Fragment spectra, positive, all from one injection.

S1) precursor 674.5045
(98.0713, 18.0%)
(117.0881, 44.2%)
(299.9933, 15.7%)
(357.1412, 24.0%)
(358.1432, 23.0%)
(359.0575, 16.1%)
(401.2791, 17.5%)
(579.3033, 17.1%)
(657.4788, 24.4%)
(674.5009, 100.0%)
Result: Best ion formula, uncertain: C33H72NO12+. This scan alone may not settle the call. RT 5.3 min.

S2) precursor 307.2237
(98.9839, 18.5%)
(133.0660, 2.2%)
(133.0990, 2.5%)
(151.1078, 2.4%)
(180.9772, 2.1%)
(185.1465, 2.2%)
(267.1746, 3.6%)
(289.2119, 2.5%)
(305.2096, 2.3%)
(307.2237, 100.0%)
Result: Ion formula C17H32NaO3+; adduct and structure open. Another ion of the same compound would help confirm this. RT 5.3 min.

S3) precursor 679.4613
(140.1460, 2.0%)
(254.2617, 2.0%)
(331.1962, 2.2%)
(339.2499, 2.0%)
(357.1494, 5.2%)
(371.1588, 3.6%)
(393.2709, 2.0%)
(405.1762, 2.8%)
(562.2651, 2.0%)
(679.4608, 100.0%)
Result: Best ion formula, uncertain: C33H68NaO12+. Another ion of the same compound would help confirm this. RT 5.3 min.

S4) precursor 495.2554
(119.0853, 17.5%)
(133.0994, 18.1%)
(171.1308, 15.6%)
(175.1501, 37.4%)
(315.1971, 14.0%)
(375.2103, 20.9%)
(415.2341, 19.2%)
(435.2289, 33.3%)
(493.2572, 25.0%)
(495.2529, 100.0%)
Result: Best ion formula, uncertain: C24H40NaO9+. This scan alone may not settle the call. RT 5.4 min.

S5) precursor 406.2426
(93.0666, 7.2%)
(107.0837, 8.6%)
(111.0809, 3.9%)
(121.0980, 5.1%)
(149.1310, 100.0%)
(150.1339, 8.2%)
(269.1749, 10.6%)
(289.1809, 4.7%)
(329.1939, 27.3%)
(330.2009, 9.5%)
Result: Best ion formula, uncertain: C19H36NO8+. This scan alone may not settle the call. Some main peaks are unassigned, so the spectrum may be mixed. RT 5.3 min.

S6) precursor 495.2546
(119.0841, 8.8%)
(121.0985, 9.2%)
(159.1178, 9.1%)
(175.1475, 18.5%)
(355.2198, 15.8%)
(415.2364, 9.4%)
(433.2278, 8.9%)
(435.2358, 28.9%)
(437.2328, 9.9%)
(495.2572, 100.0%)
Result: Best ion formula, uncertain: C24H40NaO9+. This scan alone may not settle the call. RT 5.4 min.

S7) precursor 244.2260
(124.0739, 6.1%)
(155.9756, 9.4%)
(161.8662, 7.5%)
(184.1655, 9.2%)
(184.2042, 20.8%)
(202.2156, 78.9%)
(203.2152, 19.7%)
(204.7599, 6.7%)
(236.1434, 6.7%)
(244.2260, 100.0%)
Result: Ion formula C14H30NO2+; adduct and structure open. This scan alone may not settle the call. RT 5.3 min.
Peak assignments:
202.2156 = C12H28NO+ (C2H2O lost)
244.2260 = C14H30NO2+ precursor

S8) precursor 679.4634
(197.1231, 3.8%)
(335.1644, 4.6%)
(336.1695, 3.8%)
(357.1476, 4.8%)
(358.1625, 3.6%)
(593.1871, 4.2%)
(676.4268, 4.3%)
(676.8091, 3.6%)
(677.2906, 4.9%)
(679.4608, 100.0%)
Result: Best ion formula, uncertain: C33H68NaO12+. Another ion of the same compound would help confirm this. RT 5.3 min.

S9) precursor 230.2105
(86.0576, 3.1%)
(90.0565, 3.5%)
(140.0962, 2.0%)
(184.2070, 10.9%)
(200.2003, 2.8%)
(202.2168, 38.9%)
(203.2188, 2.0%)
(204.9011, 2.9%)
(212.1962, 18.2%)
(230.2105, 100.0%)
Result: C13H28NO2+; most likely C13H27NO2 as [M+H]+. No structure assigned. This scan alone may not settle the call. RT 5.2 min.
Peak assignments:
200.2003 = C12H26NO+ (CH2O lost)
202.2168 = C12H28NO+ (CO lost)
230.2105 = C13H28NO2+ precursor

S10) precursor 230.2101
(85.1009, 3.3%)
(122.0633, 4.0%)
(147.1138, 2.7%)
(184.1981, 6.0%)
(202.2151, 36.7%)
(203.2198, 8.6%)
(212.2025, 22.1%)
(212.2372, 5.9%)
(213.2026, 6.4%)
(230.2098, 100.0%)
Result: Ion formula C13H28NO2+; adduct and structure open. This scan alone may not settle the call. RT 5.2 min.

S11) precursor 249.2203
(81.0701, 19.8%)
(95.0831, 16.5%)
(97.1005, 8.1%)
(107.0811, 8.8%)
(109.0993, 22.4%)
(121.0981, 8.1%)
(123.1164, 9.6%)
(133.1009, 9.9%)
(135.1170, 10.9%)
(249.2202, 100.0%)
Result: Ion formula C17H29O+; adduct and structure open. This scan alone may not settle the call. RT 5.2 min.

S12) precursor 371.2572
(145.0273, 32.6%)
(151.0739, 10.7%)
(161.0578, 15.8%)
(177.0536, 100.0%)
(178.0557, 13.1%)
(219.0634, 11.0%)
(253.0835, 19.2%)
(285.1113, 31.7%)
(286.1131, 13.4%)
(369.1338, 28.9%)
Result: Ion formula C24H35O3+; adduct and structure open. This scan alone may not settle the call. RT 5.2 min.

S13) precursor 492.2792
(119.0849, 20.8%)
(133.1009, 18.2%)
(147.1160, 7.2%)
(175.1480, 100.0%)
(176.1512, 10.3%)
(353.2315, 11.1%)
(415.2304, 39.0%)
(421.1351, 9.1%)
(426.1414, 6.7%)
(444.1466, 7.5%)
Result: C23H42NO10+; most likely C23H38O10 as [M+NH4]+. No structure assigned. Class: Carboxylic acids and derivatives. RT 5.5 min.
Chance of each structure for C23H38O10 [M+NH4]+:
(4,6,7,9-tetraacetyloxy-5-propyldecan-2-yl) acetate, CCCC(C(CC(C)OC(C)=O)OC(C)=O)C(OC(C)=O)C(CC(C)OC(C)=O)OC(C)=O 0.09
CCCC(CC(CC(CC(CC(C)OC(C)=O)OC(C)=O)OC(C)=O)OC(C)=O)OC(C)=O (in silico) 0.05
something else 0.86
Peak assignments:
119.0849 = C9H11+
133.1009 = C10H13+
147.1160 = C11H15+
175.1480 = C13H19+
353.2315 = C20H33O5+
415.2304 = C21H35O8+ (C2H7NO2 lost)

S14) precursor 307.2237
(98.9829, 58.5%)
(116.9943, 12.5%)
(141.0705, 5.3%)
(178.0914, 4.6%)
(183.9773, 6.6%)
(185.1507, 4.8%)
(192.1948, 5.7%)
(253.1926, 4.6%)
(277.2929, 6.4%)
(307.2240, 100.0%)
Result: Ion formula C17H32NaO3+; adduct and structure open. Another ion of the same compound would help confirm this. RT 5.2 min.

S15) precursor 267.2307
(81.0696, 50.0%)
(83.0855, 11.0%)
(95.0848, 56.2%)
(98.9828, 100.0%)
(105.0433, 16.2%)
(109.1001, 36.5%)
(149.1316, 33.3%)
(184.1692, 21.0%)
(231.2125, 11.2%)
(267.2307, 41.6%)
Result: Best ion formula, uncertain: C17H31O2+. RT 5.2 min.
Chance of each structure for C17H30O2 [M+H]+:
Hydroprene, CCOC(=O)C=C(C)C=CCC(C)CCCC(C)C 0.10
CC1(C)CCCC2(C)C3CCC(C31)C2C(O)CCO 0.05
CC1(C)CCCC2(C)C1C(O)CC1(C)OCCCC12 0.04
something else 0.81
Peak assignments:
81.0696 = C6H9+
83.0855 = C6H11+
95.0848 = C7H11+
109.1001 = C8H13+
149.1316 = C11H17+
267.2307 = C17H31O2+ precursor

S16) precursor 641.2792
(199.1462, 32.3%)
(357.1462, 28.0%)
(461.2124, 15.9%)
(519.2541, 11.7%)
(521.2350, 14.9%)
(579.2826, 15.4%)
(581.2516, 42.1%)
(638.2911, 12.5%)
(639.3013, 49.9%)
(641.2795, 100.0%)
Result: Best ion formula, uncertain: C29H46NaO14+. This scan alone may not settle the call. RT 5.3 min.

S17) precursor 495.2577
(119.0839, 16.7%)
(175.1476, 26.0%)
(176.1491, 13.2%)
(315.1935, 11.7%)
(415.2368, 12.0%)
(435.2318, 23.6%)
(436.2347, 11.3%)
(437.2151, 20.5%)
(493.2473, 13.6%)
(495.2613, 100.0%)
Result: Neutral losses: C6H12O6 to 315.1935. RT 5.4 min.

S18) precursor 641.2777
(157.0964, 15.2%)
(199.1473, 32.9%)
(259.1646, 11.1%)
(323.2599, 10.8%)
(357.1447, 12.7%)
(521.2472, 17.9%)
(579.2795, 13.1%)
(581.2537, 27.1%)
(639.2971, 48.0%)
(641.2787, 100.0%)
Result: Best ion formula, uncertain: C29H46NaO14+. This scan alone may not settle the call. RT 5.3 min.

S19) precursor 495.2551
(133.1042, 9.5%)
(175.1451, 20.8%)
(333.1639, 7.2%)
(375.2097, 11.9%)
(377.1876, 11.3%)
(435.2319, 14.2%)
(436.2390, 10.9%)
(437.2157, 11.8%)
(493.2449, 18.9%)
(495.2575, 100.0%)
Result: Best ion formula, uncertain: C26H39O9+. This scan alone may not settle the call. RT 5.4 min.

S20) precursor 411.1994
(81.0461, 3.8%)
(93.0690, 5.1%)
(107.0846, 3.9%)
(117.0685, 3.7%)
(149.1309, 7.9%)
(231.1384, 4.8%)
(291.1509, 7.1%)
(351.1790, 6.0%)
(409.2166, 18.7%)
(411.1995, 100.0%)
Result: Best ion formula, uncertain: C19H32NaO8+. This scan alone may not settle the call. RT 5.2 min.

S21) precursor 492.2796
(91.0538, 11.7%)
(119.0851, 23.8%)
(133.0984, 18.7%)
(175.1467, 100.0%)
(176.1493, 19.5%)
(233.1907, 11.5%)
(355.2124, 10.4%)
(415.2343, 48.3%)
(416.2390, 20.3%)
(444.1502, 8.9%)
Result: Ion formula C23H42NO10+; adduct and structure open. This scan alone may not settle the call. RT 5.5 min.

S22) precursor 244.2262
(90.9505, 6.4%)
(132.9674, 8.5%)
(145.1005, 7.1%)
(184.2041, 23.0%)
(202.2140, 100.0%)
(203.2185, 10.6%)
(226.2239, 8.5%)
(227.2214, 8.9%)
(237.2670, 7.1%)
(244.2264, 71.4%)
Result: Ion formula C14H30NO2+; adduct and structure open. This scan alone may not settle the call. Some main peaks are unassigned, so the spectrum may be mixed. RT 5.3 min.

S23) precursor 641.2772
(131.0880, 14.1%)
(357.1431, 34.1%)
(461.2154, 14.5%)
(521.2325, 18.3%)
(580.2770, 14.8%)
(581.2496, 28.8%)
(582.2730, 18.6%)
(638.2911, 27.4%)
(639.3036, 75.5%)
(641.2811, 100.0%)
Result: Best ion formula, uncertain: C29H46NaO14+. This scan alone may not settle the call. Some main peaks are unassigned, so the spectrum may be mixed. RT 5.3 min.

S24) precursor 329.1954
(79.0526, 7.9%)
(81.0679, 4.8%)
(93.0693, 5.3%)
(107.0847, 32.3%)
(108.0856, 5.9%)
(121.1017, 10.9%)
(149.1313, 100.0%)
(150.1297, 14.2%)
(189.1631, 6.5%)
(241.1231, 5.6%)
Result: C17H29O6+; most likely C17H28O6 as [M+H]+. No structure assigned. Class: Carboxylic acids and derivatives. RT 5.3 min.
Peak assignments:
93.0693 = C7H9+
107.0847 = C8H11+
121.1017 = C9H13+
149.1313 = C11H17+
189.1631 = C14H21+
241.1231 = C16H17O2+ (CH12O4 lost)

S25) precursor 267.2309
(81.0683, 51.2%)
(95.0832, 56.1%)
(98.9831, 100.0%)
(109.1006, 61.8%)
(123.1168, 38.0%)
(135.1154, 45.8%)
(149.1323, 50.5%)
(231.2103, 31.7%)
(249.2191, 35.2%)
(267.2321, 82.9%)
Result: Best ion formula, uncertain: C17H31O2+. This scan alone may not settle the call. RT 5.2 min.

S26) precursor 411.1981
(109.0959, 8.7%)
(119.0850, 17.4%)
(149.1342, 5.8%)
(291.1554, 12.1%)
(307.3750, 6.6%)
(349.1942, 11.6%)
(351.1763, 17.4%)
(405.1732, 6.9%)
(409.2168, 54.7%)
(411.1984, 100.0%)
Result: Best ion formula, uncertain: C19H32NaO8+. RT 5.2 min.

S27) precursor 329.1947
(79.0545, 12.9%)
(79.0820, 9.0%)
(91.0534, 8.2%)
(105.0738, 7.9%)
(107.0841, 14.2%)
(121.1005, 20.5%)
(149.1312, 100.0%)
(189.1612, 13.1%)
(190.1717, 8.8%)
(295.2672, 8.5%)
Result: C17H29O6+; most likely C17H28O6 as [M+H]+. No structure assigned. Class: Carboxylic acids and derivatives. This scan alone may not settle the call. RT 5.3 min.
Peak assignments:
79.0545 = C6H7+
91.0534 = C7H7+
121.1005 = C9H13+
149.1312 = C11H17+

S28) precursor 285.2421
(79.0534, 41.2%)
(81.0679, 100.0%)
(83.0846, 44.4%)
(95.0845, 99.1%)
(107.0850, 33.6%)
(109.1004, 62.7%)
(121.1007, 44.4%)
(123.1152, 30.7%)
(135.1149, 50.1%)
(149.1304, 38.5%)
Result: Ion formula C17H33O3+; adduct and structure open. RT 5.3 min.
Peak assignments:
79.0534 = C6H7+
83.0846 = C6H11+
95.0845 = C7H11+
107.0850 = C8H11+
109.1004 = C8H13+
121.1007 = C9H13+

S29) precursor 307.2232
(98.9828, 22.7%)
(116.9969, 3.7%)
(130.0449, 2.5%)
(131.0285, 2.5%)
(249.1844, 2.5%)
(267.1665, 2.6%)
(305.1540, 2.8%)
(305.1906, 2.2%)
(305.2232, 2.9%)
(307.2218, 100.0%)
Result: Ion formula C17H32NaO3+; adduct and structure open. Another ion of the same compound would help confirm this. RT 5.3 min.

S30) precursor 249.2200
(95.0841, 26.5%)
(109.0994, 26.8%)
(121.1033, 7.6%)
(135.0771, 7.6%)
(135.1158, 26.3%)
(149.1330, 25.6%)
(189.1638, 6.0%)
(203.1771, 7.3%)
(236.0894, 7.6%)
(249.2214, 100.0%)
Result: Ion formula C17H29O+; adduct and structure open. This scan alone may not settle the call. RT 5.2 min.

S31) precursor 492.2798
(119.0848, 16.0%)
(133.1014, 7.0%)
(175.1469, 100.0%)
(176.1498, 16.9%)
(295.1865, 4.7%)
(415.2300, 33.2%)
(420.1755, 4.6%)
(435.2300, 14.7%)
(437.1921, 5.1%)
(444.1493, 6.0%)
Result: C23H42NO10+; most likely C23H38O10 as [M+NH4]+. No structure assigned. This scan alone may not settle the call. RT 5.5 min.
Peak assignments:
119.0848 = C9H11+
133.1014 = C10H13+
175.1469 = C13H19+
415.2300 = C21H35O8+ (C2H7NO2 lost)

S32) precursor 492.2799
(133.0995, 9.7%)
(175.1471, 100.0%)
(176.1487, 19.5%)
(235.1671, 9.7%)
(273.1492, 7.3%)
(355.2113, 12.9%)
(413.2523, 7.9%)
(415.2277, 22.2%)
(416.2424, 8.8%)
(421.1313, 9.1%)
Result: C23H42NO10+; most likely C23H38O10 as [M+NH4]+. No structure assigned. This scan alone may not settle the call. RT 5.5 min.
Peak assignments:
175.1471 = C13H19+
355.2113 = C19H31O6+
413.2523 = C22H37O7+ (CH5NO3 lost)

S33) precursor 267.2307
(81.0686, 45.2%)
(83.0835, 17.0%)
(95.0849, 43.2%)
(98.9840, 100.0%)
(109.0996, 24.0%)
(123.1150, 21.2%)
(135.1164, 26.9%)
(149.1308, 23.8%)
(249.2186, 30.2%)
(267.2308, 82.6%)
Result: Best ion formula, uncertain: C17H31O2+. This scan alone may not settle the call. RT 5.3 min.

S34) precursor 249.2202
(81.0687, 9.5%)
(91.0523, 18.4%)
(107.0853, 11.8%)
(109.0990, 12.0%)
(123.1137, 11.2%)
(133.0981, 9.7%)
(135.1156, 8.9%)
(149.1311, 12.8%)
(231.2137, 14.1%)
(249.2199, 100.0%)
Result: Ion formula C17H29O+; adduct and structure open. This scan alone may not settle the call. RT 5.3 min.

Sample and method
Sample origin: Homo sapiens
MS platform: maXis impact HD
Preparation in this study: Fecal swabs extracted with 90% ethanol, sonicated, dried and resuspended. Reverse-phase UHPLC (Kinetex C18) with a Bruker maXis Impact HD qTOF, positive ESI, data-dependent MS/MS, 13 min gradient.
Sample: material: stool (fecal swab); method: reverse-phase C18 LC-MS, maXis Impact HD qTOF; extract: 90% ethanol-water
Project: American Gut Phase 1 - Metabolomics
Keywords: human, stool, fecal, metabolome
MassIVE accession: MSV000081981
